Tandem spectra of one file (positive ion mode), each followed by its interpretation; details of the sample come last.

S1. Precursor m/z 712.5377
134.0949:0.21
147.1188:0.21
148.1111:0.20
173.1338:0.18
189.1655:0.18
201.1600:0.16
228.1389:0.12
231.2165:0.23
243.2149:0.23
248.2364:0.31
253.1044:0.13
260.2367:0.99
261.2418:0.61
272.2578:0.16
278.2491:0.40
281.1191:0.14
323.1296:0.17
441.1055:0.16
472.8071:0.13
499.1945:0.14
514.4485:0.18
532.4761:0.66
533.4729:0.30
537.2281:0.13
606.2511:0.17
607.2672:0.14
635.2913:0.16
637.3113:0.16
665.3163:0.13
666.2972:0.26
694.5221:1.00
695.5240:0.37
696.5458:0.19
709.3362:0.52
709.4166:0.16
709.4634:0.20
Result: The ion is C40H74NO9+. Retention time: 11.0 min.

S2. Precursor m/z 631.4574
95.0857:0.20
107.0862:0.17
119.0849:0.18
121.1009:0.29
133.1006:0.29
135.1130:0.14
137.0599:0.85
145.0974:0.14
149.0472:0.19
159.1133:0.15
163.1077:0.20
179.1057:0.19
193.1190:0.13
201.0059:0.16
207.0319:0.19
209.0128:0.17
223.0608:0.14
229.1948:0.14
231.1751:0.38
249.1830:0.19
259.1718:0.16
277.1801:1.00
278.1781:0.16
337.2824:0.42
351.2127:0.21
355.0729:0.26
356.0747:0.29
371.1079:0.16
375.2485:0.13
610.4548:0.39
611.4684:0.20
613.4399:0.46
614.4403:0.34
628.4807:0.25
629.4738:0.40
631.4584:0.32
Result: The ion is C38H63O7+. Retention time: 11.1 min.

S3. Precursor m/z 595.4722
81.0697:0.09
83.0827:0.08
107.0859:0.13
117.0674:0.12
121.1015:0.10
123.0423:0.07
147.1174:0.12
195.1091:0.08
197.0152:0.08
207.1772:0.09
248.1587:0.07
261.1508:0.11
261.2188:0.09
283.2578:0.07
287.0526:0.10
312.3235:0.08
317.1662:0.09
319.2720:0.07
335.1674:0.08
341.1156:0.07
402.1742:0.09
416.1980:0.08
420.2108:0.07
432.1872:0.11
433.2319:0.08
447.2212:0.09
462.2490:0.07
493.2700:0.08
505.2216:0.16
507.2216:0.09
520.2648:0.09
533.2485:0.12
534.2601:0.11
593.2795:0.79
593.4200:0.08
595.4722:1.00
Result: Tentative composition C39H63O4+. This scan alone may not settle the call. Retention time: 11.1 min.

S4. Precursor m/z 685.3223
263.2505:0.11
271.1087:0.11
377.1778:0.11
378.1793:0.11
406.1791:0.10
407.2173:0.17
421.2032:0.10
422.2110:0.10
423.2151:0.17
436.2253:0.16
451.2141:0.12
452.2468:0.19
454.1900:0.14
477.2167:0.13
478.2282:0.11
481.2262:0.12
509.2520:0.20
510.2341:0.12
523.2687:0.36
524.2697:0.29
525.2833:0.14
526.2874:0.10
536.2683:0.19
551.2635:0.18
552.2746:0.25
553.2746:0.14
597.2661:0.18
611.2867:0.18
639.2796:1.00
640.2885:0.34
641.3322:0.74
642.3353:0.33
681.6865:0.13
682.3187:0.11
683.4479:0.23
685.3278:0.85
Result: Mass differences fit CO2 to 641.3322, C2H6O to 639.2796, C6H10O5 to 523.2687. Retention time: 11.1 min.

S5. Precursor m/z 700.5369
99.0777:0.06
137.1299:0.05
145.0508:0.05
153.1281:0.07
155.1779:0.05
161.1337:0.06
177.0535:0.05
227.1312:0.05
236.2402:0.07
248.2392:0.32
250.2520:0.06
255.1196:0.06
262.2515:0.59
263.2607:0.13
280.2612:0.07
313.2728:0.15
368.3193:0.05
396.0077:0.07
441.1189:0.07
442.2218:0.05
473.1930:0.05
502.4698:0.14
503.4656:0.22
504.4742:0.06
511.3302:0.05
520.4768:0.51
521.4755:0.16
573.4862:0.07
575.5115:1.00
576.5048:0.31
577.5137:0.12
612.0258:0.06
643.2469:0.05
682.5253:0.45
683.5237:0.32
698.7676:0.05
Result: The ion is C39H74NO9+. This scan alone may not settle the call. Retention time: 11.1 min.

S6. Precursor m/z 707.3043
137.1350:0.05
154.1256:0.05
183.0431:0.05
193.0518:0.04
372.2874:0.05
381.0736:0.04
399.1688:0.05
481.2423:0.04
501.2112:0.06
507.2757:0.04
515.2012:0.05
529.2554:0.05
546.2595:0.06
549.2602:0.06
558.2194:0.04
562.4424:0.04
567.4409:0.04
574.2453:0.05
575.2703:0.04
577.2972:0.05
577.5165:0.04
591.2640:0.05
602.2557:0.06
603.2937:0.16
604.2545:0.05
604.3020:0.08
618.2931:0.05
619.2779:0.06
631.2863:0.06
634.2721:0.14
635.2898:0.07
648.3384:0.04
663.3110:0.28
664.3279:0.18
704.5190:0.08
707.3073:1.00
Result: Tentative composition C37H48NaO12+. Retention time: 11.1 min.

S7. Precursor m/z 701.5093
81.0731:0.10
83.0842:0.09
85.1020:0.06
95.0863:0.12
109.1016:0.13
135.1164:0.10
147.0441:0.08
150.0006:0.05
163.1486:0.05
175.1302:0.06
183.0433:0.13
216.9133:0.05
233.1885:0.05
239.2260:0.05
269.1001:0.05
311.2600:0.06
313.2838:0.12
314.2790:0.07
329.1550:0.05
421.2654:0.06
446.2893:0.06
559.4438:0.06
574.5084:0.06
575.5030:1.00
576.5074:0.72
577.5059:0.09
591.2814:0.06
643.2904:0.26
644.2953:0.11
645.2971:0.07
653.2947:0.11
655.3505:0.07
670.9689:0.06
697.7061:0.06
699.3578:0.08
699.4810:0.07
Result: Likely formula C39H73O8P ([M+H]+, ion C39H74O8P+). This scan alone may not settle the call. Confidence 0.76. Retention time: 11.2 min.
Peak assignments: m/z 85.1020 C6H13+; m/z 95.0863 C7H11+; m/z 109.1016 C8H13+; m/z 135.1164 C10H15+; m/z 147.0441 C9H7O2+; m/z 163.1486 C12H19+; m/z 183.0433 C12H7O2+; m/z 575.5030 C37H67O4+
Chance of each structure for C39H73O8P [M+H]+: 1-palmitoyl-2-linoleoyl-glycero-3-phosphoethanol, CCCCCC=CCC=CCCCCCCCC(=O)OC(COC(=O)CCCCCCCCCCCCCCC)COP(=O)(O)OCC 0.16; CCCCCC=CCC=CCCCCCCCC(=O)OCC(COP(=O)(O)OCC)OC(=O)CCCCCCCCCCCCCCC 0.04; CCCC=CCCCCCCCC(=O)OCC(COP(=O)(O)OCC)OC(=O)CCCCCCCCCC=CCCCCCCCCC 0.03; CCCCCCCC=CCCCCCCCC(=O)OCC(COP(=O)(O)OCC)OC(=O)CCCCCCCC=CCCCCCCC 0.03; not listed 0.74

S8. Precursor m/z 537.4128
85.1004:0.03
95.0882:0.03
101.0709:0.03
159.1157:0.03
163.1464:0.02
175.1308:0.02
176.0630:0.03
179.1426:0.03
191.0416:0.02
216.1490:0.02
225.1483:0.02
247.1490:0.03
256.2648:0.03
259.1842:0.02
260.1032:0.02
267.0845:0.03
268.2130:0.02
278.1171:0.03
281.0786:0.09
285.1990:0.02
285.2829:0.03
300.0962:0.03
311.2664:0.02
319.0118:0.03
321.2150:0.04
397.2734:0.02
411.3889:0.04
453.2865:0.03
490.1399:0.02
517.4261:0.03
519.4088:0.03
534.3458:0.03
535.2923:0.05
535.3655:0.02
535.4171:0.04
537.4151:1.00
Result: The ion is C30H58NaO6+. Another ion of the same compound would help confirm this. Retention time: 11.3 min.

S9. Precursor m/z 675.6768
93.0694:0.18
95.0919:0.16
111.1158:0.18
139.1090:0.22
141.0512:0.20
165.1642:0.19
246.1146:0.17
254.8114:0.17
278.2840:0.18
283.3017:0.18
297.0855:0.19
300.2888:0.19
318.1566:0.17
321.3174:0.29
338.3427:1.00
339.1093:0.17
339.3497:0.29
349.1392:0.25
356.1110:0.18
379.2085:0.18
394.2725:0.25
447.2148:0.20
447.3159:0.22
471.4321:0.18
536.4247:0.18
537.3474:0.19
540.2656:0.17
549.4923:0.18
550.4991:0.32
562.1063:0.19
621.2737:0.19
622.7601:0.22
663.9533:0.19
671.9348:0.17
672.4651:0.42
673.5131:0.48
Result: Tentative composition C44H87N2O2+. This scan alone may not settle the call. Some main peaks are unassigned, so the spectrum may be mixed. Retention time: 11.3 min.

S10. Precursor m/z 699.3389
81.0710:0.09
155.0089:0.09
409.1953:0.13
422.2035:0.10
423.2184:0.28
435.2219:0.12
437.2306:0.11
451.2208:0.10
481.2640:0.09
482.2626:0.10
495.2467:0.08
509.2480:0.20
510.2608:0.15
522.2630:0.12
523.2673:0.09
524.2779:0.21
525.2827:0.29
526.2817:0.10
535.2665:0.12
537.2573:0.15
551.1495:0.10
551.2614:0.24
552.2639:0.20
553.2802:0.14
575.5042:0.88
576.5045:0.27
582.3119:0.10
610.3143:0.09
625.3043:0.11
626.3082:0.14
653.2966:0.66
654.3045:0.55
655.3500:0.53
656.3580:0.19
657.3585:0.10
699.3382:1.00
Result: Mass differences fit CO2 to 655.3500, C2H6O to 653.2966, C6H10O4 to 553.2802. Retention time: 11.3 min.

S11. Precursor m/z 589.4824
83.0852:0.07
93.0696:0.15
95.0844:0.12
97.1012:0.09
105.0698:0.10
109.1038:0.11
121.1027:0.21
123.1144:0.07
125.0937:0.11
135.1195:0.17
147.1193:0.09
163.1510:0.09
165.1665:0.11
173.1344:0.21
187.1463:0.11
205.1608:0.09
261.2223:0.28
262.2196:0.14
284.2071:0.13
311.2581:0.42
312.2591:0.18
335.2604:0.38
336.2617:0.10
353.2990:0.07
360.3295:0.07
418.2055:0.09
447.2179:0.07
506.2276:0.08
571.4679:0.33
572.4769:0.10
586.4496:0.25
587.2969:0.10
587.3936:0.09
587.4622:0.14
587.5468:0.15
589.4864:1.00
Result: Likely formula C37H64O5 ([M+H]+, ion C37H65O5+). Retention time: 11.4 min.

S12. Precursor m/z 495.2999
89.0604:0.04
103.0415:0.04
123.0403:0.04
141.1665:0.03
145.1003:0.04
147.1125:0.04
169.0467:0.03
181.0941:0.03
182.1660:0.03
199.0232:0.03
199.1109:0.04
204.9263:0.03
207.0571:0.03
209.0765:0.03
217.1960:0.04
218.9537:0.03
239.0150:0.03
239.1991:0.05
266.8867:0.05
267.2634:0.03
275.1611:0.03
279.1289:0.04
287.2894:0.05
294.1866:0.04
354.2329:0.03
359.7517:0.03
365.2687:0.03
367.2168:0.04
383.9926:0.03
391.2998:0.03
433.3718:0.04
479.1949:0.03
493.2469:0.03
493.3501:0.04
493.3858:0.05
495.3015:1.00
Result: The ion is C29H45NaO3P+. Another ion of the same compound would help confirm this. Retention time: 11.4 min.

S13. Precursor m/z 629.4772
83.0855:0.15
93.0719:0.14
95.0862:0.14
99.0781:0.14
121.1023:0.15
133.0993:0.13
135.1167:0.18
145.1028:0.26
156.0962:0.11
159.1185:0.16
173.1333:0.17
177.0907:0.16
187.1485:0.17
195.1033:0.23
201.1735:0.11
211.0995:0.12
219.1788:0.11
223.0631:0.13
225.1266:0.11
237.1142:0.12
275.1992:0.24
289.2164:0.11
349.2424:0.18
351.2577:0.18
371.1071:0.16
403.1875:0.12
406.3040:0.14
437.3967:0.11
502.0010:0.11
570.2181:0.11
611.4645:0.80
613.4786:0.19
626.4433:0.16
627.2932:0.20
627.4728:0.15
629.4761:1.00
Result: Tentative composition C39H65O6+. This scan alone may not settle the call. Retention time: 11.4 min.

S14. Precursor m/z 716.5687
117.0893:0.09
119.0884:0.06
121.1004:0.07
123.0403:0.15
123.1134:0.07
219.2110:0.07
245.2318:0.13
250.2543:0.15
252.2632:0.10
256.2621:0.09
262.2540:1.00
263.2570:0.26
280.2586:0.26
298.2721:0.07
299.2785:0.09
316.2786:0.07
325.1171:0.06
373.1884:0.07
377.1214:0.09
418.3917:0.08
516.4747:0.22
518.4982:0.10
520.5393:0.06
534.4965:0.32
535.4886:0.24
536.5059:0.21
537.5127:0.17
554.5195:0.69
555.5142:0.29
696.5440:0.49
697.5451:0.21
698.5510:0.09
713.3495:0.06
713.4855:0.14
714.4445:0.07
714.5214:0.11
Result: The ion is C40H78NO9+. This scan alone may not settle the call. Retention time: 11.4 min.

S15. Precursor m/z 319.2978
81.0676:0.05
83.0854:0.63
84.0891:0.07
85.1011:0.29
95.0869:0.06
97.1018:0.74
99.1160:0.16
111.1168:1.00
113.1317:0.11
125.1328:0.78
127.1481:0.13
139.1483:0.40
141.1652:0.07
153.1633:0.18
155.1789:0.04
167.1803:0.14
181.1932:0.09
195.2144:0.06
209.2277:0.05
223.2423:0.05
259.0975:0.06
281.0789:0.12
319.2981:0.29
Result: Formula candidates: C20H40NaO+ 0.08. Low-mass fragments fit 153.1633 C11H21+, 139.1483 C10H19+, 127.1481 C9H19+, 125.1328 C9H17+, 111.1168 C8H15+, 97.1018 C7H13+, 85.1011 C6H13+, 83.0854 C6H11+. Retention time: 11.4 min.

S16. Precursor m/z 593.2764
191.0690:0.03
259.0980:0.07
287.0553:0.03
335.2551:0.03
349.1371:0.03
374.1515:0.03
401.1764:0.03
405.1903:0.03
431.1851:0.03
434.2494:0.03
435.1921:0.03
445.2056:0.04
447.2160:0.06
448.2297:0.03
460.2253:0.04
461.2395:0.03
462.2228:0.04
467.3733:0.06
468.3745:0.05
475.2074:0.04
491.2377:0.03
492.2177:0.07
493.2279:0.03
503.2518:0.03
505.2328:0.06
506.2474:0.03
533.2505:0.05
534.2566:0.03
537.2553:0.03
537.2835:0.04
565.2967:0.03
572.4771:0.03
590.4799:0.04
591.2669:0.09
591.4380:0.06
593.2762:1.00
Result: Tentative composition C35H37N4O5+. This scan alone may not settle the call. Retention time: 11.4 min.

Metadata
Source: Citrus sinensis
Acquired on: maXis 4G
Preparation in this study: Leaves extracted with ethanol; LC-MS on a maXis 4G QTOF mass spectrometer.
Method: maXis 4G LC-MS
Material: leaf
Extract: ethanol
Study: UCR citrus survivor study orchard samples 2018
